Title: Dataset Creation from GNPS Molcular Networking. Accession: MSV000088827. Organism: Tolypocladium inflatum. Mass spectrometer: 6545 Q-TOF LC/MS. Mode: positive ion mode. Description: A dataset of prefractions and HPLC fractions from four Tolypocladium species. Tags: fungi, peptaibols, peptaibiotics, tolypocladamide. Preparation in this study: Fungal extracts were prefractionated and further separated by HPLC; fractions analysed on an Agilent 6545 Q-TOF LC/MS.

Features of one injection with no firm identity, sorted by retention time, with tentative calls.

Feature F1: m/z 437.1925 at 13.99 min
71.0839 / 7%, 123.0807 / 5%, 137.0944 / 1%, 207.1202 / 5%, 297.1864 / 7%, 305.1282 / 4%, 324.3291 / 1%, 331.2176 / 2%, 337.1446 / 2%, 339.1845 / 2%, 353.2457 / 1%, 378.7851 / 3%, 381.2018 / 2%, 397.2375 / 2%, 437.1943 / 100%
Tentative composition C24H30NaO6+. This scan alone may not settle the call.

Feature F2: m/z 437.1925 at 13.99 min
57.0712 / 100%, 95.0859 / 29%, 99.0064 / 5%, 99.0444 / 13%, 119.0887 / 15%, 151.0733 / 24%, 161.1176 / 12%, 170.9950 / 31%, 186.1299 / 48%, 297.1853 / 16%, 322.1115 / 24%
Tentative composition C24H30NaO6+. This scan alone may not settle the call.

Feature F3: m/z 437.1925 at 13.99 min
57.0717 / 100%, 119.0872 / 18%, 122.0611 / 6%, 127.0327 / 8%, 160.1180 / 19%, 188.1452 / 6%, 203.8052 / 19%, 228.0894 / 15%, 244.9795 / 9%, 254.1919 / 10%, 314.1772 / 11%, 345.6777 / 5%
Tentative composition C24H30NaO6+. This scan alone may not settle the call. Some main peaks are unassigned, so the spectrum may be mixed.

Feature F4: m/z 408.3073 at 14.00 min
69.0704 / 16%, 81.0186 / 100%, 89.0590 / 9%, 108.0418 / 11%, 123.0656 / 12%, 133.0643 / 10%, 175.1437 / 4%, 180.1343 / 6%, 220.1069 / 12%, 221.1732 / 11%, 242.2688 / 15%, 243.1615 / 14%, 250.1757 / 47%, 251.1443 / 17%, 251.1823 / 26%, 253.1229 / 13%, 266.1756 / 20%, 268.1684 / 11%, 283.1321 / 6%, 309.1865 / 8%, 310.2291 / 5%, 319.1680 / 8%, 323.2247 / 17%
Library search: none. No formula scored well. Small ions: 123.0656 C4H11O4+, 69.0704 C5H9+.

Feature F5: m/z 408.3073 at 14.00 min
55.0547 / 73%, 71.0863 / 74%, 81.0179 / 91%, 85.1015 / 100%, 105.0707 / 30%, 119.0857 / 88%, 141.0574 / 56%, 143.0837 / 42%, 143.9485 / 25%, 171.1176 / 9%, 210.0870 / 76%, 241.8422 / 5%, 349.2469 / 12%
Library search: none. No formula scored well. Small ions: 171.1176 C13H15+, 119.0857 C9H11+, 105.0707 C8H9+, 85.1015 C6H13+, 71.0863 C5H11+, 55.0547 C4H7+.

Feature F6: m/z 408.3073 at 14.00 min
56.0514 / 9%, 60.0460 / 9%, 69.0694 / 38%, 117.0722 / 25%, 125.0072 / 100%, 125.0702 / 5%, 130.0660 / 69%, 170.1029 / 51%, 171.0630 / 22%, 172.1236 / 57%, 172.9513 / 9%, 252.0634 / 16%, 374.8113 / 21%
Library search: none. No formula scored well. Small ions: 130.0660 C9H8N+, 69.0694 C5H9+. Often a marker: 130.0660 (indole methylene); isomers are possible.

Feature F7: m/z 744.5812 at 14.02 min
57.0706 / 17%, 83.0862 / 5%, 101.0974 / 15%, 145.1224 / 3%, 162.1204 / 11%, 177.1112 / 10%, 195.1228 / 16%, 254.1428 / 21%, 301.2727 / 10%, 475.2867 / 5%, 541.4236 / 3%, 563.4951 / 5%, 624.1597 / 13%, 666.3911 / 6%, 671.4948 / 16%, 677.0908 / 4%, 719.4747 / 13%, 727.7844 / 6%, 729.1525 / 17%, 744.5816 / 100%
The ion is C38H82NO12+. This scan alone may not settle the call.

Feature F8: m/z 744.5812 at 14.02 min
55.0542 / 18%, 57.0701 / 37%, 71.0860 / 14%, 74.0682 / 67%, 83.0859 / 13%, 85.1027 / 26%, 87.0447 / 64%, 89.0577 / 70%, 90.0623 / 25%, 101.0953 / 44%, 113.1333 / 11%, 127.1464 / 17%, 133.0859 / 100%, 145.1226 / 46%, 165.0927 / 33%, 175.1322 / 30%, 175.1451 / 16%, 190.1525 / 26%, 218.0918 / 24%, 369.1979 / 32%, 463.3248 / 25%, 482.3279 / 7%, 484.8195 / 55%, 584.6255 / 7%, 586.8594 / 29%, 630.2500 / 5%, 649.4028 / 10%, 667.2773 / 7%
C38H82NO12+; most likely C38H78O12 as [M+NH4]+. No structure assigned.

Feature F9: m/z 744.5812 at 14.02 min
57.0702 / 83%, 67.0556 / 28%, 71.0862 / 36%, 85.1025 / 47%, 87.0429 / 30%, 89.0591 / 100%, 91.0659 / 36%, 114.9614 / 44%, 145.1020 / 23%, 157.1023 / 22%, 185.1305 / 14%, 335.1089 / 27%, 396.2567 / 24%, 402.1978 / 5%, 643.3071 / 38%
Tentative composition C38H82NO12+.

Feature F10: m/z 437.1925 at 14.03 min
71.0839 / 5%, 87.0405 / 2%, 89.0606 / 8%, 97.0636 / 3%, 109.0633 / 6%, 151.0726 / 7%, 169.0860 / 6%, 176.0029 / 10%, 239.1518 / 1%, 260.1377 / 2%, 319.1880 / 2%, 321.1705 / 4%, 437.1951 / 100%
Tentative composition C24H30NaO6+. This scan alone may not settle the call. Estimated probability 0.77.
Fragment ions: 109.0633: C5H10NaO+; 151.0726: C7H12NaO2+; 169.0860: C9H13O3+; 260.1377: C14H21NaO3+•; 321.1705: C18H25O5+; 437.1951: C24H30NaO6+ (precursor)

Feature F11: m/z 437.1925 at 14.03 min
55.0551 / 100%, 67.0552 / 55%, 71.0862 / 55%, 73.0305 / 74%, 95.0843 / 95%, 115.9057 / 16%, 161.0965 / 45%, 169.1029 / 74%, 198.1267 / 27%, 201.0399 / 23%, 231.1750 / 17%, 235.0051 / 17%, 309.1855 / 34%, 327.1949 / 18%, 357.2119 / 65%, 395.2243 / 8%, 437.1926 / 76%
Tentative composition C24H30NaO6+. This scan alone may not settle the call.

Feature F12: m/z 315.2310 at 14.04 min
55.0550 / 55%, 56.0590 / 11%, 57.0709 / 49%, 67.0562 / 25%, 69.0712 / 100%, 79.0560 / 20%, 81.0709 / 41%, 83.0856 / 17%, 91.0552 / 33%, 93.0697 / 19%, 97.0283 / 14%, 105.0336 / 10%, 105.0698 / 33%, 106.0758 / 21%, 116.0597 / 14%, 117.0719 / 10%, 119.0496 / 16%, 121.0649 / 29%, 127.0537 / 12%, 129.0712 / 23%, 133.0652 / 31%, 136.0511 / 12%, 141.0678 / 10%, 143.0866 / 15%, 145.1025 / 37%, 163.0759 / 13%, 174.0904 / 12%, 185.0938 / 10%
Tentative composition C21H31O2+. Estimated probability 0.88.
Fragment ions: 55.0550: C4H7+; 57.0709: C4H9+; 81.0709: C6H9+; 83.0856: C6H11+; 91.0552: C7H7+; 93.0697: C7H9+; 97.0283: C5H5O2+; 105.0336: C7H5O+; 105.0698: C8H9+; 119.0496: C8H7O+; 121.0649: C8H9O+; 127.0537: C10H7+; 133.0652: C9H9O+; 136.0511: C8H8O2+•; 143.0866: C11H11+; 163.0759: C10H11O2+

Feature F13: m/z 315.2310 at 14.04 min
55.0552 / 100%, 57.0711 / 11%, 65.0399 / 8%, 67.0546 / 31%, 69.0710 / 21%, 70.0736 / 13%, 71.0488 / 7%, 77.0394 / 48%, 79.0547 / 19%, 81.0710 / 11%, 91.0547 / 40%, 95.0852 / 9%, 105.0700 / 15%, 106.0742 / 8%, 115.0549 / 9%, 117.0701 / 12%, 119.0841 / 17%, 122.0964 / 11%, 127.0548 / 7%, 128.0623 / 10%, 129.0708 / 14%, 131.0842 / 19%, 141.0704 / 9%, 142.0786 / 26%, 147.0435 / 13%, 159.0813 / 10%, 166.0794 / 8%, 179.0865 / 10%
C21H31O2+; most likely C21H30O2 as [M+H]+. No structure assigned. Estimated probability 0.82.
Fragment ions: 55.0552: C4H7+; 67.0546: C5H7+; 71.0488: C4H7O+; 77.0394: C6H5+; 79.0547: C6H7+; 91.0547: C7H7+; 95.0852: C7H11+; 105.0700: C8H9+; 115.0549: C9H7+; 117.0701: C9H9+; 127.0548: C10H7+; 129.0708: C10H9+; 141.0704: C11H9+; 142.0786: C11H10+•; 147.0435: C9H7O2+; 159.0813: C11H11O+

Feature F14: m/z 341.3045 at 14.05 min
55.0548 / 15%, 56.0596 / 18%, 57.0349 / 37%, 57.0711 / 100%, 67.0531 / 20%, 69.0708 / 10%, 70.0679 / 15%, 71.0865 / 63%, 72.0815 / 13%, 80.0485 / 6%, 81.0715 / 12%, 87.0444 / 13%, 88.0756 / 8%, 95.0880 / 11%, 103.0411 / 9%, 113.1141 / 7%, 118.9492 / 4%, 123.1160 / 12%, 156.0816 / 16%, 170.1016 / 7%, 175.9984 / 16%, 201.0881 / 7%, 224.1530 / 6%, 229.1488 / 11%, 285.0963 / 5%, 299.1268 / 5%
The ion is C21H41O3+. This scan alone may not settle the call.

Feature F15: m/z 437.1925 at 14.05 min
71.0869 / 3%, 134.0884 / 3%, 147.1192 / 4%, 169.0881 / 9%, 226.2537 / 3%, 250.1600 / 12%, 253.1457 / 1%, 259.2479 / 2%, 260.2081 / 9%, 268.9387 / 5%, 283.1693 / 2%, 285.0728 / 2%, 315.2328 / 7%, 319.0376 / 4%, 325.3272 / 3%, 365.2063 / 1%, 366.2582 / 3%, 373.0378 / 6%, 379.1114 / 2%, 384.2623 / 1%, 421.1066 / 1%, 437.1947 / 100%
Tentative composition C24H30NaO6+. This scan alone may not settle the call.

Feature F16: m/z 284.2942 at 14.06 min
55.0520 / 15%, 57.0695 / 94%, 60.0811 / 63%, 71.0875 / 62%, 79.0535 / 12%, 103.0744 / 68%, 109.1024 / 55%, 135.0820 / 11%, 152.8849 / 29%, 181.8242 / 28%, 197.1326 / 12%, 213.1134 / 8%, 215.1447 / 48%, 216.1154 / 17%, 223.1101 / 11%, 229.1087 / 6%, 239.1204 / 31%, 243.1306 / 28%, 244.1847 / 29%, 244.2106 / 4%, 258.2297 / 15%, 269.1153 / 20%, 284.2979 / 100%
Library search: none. No formula scored well. Small ions: 60.0811 C3H10N+, 57.0695 C4H9+.

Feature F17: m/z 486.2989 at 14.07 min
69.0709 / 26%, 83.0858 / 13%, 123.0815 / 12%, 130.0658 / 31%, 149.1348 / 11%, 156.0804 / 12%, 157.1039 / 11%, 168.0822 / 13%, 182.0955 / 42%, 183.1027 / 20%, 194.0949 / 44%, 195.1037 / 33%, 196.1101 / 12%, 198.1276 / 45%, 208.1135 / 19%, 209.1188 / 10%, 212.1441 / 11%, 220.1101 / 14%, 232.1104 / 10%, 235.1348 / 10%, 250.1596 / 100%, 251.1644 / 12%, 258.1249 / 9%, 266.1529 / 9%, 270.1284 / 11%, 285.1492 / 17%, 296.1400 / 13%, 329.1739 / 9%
Tentative composition C32H40NO3+. Estimated probability 0.57.
Candidates, with the chance of each: C=CC(C)(C)c1ccc2[nH]c3c(c2c1)CC1CCC2C4=CC(=O)C5OC4(CCC2(C)C31C)OC5(C)C as [M+H]+ 13%; 9-prenylpaxilline, CC(C)=CCc1ccc2[nH]c3c(c2c1)CC1CCC2(O)C4=CC(=O)C(C(C)(C)O)OC4CCC2(C)C31C as [M+H-H2O]+ 3%; none of these 84%
Fragment ions: 69.0709: C5H9+; 83.0858: C6H11+; 123.0815: C8H11O+; 130.0658: C9H8N+; 156.0804: C11H10N+; 183.1027: C10H15O3+; 194.0949: C11H14O3+•; 195.1037: C14H13N+•; 196.1101: C11H16O3+•; 198.1276: C14H16N+; 212.1441: C15H18N+; 220.1101: C13H16O3+•; 232.1104: C14H16O3+•; 250.1596: C18H20N+; 270.1284: C20H16N+; 285.1492: C18H21O3+; 296.1400: C19H20O3+•

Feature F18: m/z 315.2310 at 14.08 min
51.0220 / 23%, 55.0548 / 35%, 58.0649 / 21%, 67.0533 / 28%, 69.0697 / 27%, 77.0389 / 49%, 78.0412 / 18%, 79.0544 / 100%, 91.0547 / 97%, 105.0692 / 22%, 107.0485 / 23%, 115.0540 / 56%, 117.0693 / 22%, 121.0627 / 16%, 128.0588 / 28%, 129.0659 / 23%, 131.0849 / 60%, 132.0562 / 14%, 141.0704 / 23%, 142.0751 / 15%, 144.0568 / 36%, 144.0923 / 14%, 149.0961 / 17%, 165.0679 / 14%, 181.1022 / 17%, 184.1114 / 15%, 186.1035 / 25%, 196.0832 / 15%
C21H31O2+; most likely C21H30O2 as [M+H]+. No structure assigned. Estimated probability 0.84.
Candidates for C21H30O2 [M+H]+, with the chance of each: delta9-Tetrahydrocannabinol, CCCCCc1cc(O)c2c(c1)OC(C)(C)C1CCC(C)=CC21 18%; Cannabidiol, C=C(C)C1CCC(C)=CC1c1c(O)cc(CCCCC)cc1O 14%; Methyl dehydroabietate, COC(=O)C1(C)CCCC2(C)c3ccc(C(C)C)cc3CCC12 12%; Cannabichromene, CCCCCc1cc(O)c2c(c1)OC(C)(CCC=C(C)C)C=C2 6%; CC(=O)C12CCCC(C)(C)C1CCc1cc(C(C)C)c(O)cc12 3%; none of these 47%
Fragment ions: 51.0220: C4H3+; 55.0548: C4H7+; 69.0697: C5H9+; 77.0389: C6H5+; 79.0544: C6H7+; 91.0547: C7H7+; 105.0692: C8H9+; 107.0485: C7H7O+; 115.0540: C9H7+; 117.0693: C9H9+; 131.0849: C10H11+; 132.0562: C9H8O+•; 141.0704: C11H9+; 144.0568: C10H8O+•; 149.0961: C10H13O+; 186.1035: C13H14O+•

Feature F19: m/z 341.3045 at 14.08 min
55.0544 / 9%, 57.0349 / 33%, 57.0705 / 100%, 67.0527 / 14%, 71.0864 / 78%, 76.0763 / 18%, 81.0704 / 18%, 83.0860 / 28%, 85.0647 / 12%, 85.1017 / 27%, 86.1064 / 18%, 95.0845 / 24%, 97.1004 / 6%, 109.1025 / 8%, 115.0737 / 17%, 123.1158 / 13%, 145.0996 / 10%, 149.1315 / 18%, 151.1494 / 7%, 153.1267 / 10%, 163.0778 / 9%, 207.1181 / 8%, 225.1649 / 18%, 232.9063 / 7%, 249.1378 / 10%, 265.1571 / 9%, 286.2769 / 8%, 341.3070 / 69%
Tentative composition C21H41O3+. This scan alone may not settle the call. Estimated probability 0.90.
Fragment ions: 55.0544: C4H7+; 57.0705: C4H9+; 71.0864: C5H11+; 81.0704: C6H9+; 83.0860: C6H11+; 85.0647: C5H9O+; 85.1017: C6H13+; 97.1004: C7H13+; 153.1267: C10H17O+; 341.3070: C21H41O3+ (precursor)
